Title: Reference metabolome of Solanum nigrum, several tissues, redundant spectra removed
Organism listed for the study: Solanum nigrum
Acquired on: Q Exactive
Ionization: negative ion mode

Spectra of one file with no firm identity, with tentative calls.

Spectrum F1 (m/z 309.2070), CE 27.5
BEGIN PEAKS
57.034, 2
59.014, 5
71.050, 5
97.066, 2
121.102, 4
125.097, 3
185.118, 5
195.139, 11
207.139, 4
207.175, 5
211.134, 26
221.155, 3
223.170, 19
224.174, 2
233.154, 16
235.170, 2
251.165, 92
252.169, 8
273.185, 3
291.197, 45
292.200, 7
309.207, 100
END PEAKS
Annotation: Composition C18H29O4-; not identified further. Likely class: Fatty Acyls. (p = 1.00).
Annotated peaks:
  m/z 309.207 C18H29O4- (precursor)
  m/z 291.197 C18H27O3- (loss of H2O)
  m/z 233.154 C15H21O2- (loss of C3H8O2)
  m/z 223.170 C14H23O2- (loss of C4H6O2)
  m/z 211.134 C12H19O3- (loss of C6H10O)
  m/z 207.175 C14H23O- (loss of C4H6O3)
  m/z 207.139 C13H19O2- (loss of C5H10O2)
  m/z 195.139 C12H19O2- (loss of C6H10O2)
  m/z 185.118 C10H17O3- (loss of C8H12O)
  m/z 71.050 C4H7O-
  m/z 59.014 C2H3O2-

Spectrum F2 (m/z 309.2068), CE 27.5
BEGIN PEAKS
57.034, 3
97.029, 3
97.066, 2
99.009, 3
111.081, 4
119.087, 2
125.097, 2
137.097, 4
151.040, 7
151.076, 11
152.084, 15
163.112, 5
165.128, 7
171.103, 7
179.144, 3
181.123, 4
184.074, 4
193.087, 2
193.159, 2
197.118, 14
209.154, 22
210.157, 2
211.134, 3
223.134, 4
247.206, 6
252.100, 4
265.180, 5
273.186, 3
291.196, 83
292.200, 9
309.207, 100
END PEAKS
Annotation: Composition C18H29O4-; not identified further.

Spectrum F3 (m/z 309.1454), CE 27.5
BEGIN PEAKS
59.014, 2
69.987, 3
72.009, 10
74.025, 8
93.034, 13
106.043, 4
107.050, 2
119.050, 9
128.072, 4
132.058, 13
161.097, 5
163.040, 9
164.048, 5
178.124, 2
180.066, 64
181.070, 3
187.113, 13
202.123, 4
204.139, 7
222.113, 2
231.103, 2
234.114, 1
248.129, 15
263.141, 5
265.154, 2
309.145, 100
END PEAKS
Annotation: Tentative composition C15H21N2O5-. (p = 0.83).
Annotated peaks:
  m/z 309.145 C15H21N2O5- (precursor)
  m/z 263.141 C14H19N2O3- (loss of CH2O2)
  m/z 248.129 C14H18NO3- (loss of CH3NO2)
  m/z 204.139 C13H18NO- (loss of C2H3NO4)
  m/z 202.123 C13H16NO- (loss of C2H5NO4)
  m/z 187.113 C13H15O- (loss of C2H6N2O4)
  m/z 180.066 C9H10NO3- (loss of C6H11NO2)
  m/z 163.040 C9H7O3- (loss of C6H14N2O2)
  m/z 161.097 C11H13O- (loss of C4H8N2O4)
  m/z 132.058 C9H8O-•
  m/z 128.072 C6H10NO2- (loss of C9H11NO3)
  m/z 119.050 C8H7O- (loss of C7H14N2O4)
  m/z 93.034 C6H5O-
  m/z 74.025 C2H4NO2-
  m/z 72.009 C2H2NO2-

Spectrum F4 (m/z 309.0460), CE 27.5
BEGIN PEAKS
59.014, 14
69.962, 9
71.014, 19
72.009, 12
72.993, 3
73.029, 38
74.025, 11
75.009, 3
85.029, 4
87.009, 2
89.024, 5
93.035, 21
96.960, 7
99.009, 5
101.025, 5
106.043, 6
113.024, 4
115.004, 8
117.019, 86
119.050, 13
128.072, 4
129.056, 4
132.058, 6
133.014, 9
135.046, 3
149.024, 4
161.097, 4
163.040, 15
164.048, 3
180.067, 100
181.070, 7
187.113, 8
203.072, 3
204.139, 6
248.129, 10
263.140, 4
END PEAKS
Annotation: Tentative composition C10H13O11-. (p = 0.59).
Annotated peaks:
  m/z 163.040 C9H7O3- (loss of CH6O8)
  m/z 133.014 C4H5O5- (loss of C6H8O6)
  m/z 119.050 C8H7O- (loss of C2H6O10)
  m/z 117.019 C4H5O4- (loss of C6H8O7)
  m/z 115.004 C4H3O4- (loss of C6H10O7)
  m/z 101.025 C4H5O3-
  m/z 99.009 C4H3O3-
  m/z 93.035 C6H5O-
  m/z 89.024 C3H5O3-
  m/z 73.029 C3H5O2-
  m/z 71.014 C3H3O2-
  m/z 59.014 C2H3O2-

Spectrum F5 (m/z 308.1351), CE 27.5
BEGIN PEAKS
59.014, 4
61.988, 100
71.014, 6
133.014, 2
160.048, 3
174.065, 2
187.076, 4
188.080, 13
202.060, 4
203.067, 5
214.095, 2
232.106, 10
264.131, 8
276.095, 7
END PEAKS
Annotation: Tentative composition C12H22NO8-. (p = 0.83).
Annotated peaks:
  m/z 71.014 C3H3O2-
  m/z 59.014 C2H3O2-

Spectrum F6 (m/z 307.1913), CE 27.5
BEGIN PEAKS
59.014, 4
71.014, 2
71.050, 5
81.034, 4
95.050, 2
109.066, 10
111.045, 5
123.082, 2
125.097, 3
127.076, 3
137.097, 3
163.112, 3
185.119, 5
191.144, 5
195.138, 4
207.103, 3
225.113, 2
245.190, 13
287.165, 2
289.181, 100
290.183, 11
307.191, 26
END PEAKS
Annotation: Composition C18H27O4-; not identified further.

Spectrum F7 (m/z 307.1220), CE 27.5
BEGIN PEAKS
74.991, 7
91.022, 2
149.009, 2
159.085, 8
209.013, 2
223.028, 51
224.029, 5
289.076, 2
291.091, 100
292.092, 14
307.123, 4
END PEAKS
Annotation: Candidate ion formulas, none certain: C13H23O6S- (68% of fragment height); C16H20ClN2O2- (53% of fragment height). The first would be C13H24O6S as [M-H]-. Under C13H23O6S-: fragments: 291.091 C12H19O6S-, 223.028 C7H11O6S-, 159.085 C8H15OS-, 74.991 C2H3OS-.

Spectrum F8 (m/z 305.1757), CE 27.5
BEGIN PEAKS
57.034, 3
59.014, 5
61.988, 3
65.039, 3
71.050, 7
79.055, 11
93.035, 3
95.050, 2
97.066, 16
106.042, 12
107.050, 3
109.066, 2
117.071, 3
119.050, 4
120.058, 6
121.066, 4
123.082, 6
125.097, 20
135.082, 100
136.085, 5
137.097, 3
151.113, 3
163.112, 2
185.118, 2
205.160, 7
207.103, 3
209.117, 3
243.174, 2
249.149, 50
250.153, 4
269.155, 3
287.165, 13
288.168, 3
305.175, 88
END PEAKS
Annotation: A weak lead: FA 18:5;O2, C18H26O4, [M-H]-. (p = 0.51).
Annotated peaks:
  m/z 305.175 C18H25O4- (precursor)
  m/z 205.160 C14H21O- (loss of C4H4O3)
  m/z 135.082 C9H11O- (loss of C9H14O3)
  m/z 125.097 C8H13O- (loss of C10H12O3)
  m/z 123.082 C8H11O- (loss of C10H14O3)
  m/z 106.042 C7H6O-•
  m/z 97.066 C6H9O-
  m/z 79.055 C6H7-
  m/z 71.050 C4H7O-
  m/z 59.014 C2H3O2-
